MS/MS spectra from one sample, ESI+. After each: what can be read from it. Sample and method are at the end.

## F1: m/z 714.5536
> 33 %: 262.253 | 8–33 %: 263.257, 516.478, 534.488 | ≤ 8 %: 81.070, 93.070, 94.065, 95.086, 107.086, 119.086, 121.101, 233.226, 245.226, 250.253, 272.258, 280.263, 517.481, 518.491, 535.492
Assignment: A weak lead: HexCer 34:2;O3, C40H75NO9, [M+H]+. (p = 0.52). It comes off at 380 s.
Fragment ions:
  81.070 C6H9+
  94.065 C6H8N+
  95.086 C7H11+
  121.101 C9H13+
  245.226 C18H29+
  250.253 C17H32N+
  262.253 C18H32N+
  272.258 C16H34NO2+
  280.263 C18H34NO+
  516.478 C34H62NO2+
  534.488 C34H64NO3+

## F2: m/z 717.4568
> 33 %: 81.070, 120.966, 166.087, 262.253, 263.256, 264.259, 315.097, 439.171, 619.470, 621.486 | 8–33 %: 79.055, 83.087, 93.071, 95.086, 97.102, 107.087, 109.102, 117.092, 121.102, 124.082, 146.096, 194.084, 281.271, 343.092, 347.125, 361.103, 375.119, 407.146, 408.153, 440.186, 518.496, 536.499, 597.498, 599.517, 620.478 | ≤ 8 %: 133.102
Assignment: Low-mass fragments fit 146.096 C10H12N+, 95.086 C7H11+, 81.070 C6H9+, 79.055 C6H7+. It comes off at 380 s.

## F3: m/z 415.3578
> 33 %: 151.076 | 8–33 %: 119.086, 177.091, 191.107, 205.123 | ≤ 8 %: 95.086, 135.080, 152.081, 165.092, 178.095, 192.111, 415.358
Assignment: Ion formula probably C28H47O2+. (p = 0.87). It comes off at 380 s.
Fragment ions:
  119.086 C9H11+
  151.076 C9H11O2+
  177.091 C11H13O2+
  191.107 C12H15O2+
  205.123 C13H17O2+
  415.358 C28H47O2+ precursor
Structure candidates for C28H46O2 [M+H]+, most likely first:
  CC(C)=CCCC(C)CCCC(C)CCCC1(C)CCc2cc(O)c(C)c(C)c2O1 0.28
  CC(C)=CCCC(C)CCCC(C)CCCC1(C)CCc2c(C)c(O)cc(C)c2O1 0.13
  something else 0.59

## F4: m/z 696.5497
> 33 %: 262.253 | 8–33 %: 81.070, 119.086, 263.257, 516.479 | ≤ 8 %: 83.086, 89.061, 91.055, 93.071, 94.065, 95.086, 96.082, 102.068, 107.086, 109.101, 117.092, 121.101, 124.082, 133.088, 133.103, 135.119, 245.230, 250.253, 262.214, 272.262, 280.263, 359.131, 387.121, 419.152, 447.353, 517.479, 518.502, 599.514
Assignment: Low-mass fragments fit 121.101 C9H13+, 119.086 C9H11+, 95.086 C7H11+, 81.070 C6H9+. It comes off at 381 s.

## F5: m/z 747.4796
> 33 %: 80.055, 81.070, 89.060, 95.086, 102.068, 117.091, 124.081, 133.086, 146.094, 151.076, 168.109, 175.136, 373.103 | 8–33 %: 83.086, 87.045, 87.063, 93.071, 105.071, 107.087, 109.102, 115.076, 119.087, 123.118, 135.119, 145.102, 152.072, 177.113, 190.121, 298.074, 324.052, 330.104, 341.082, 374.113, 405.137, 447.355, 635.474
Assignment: Low-mass fragments fit 133.086 C6H13O3+, 123.118 C9H15+, 117.091 C6H13O2+, 115.076 C6H11O2+, 105.071 C8H9+, 95.086 C7H11+, 89.060 C4H9O2+, 83.086 C6H11+, 81.070 C6H9+. It comes off at 381 s.

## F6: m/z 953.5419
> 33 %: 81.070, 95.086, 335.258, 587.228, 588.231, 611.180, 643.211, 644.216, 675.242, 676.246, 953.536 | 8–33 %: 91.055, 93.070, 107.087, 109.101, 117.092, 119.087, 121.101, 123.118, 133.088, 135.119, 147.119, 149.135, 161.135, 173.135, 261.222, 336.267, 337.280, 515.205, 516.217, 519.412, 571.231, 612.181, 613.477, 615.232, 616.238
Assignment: Ion formula probably C56H74N4NaO8+. This ion alone may not settle the call. (p = 0.58). It comes off at 382 s.
Fragment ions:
  81.070 C6H9+
  91.055 C7H7+
  93.070 C7H9+
  95.086 C7H11+
  109.101 C8H13+
  121.101 C9H13+
  261.222 C18H29O+
  335.258 C21H35O3+
  337.280 C15H37N4O4+
  588.231 C30H35N3NaO8+
  611.180 C35H28N2NaO7+
  615.232 C35H34N3NaO6+•
  644.216 C36H33N2NaO8+•
  953.536 C56H74N4NaO8+ precursor

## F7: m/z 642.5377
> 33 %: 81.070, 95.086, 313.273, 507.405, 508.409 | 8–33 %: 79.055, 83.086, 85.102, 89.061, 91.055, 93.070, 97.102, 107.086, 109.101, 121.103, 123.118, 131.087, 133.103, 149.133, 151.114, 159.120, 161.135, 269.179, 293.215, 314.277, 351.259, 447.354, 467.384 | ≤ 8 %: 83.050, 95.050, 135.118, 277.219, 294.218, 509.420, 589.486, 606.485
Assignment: Low-mass fragments fit 149.133 C11H17+, 109.101 C8H13+, 107.086 C8H11+, 95.086 C7H11+, 93.070 C7H9+, 83.086 C6H11+, 81.070 C6H9+. It comes off at 382 s.

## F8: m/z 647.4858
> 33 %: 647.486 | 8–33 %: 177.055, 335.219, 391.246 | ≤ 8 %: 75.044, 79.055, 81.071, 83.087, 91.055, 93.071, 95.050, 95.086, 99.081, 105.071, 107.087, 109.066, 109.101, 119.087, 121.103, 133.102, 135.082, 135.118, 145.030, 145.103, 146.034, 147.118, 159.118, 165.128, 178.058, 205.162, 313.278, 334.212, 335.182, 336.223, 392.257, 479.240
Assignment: C37H68NaO7+; most likely C37H68O7 as [M+Na]+. No structure assigned. (p = 0.74). It comes off at 382 s.
Fragment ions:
  75.044 C3H7O2+
  79.055 C6H7+
  81.071 C6H9+
  91.055 C7H7+
  95.050 C6H7O+
  95.086 C7H11+
  105.071 C8H9+
  109.101 C8H13+
  133.102 C10H13+
  135.118 C10H15+
  165.128 C11H17O+
  177.055 C10H9O3+
  335.182 C17H28NaO5+
  335.219 C18H32NaO4+
  391.246 C21H36NaO5+
  647.486 C37H68NaO7+ precursor

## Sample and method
Species: Zea mays with Bacillus subtilis
Acquired on: Q-Exactive
Preparation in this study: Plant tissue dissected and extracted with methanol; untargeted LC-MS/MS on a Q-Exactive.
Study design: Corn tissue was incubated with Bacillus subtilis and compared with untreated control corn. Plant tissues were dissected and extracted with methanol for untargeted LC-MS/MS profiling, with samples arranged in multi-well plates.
Material: corn plant tissue
Treatment: Bacillus subtilis inoculation
Extract: methanol
Data set: Corn-Bacillus Interaction V
MassIVE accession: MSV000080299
